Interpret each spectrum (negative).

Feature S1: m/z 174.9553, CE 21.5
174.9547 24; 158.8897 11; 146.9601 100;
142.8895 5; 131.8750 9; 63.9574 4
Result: Likely inorganic or metal-containing ion. (p = 0.80) The spectrum may be mixed. Eluted at 29.3 min.

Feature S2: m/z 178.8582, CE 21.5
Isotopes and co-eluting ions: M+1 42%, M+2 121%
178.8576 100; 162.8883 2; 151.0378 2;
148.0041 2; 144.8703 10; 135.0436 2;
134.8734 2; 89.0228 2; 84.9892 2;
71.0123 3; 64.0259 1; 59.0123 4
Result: Likely inorganic or metal-containing ion. A better scan would help confirm this. (p = 0.78). Eluted at 29.3 min.

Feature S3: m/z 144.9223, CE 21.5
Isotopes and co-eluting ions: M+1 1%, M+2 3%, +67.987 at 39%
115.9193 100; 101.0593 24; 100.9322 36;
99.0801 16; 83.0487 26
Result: Likely inorganic or metal-containing ion. (p = 0.80). Eluted at 29.3 min.

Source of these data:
Organism: Solanum lycopersicum
MS platform: Thermo Q Exactive Plus Orbitrap
Preparation in this study: Roots ground in liquid nitrogen, extracted with isopropanol/chloroform/water plus EquiSPLASH standard; C30 reversed-phase UHPLC, Q Exactive Plus, data-dependent MS/MS, positive and negative mode.
This injection: treatment: hypoxia (48 h waterlogging); method: C30 reversed phase, negative mode; extract: isopropanol/chloroform/methanol lipid extraction; strain: Moneymaker; material: roots
Project: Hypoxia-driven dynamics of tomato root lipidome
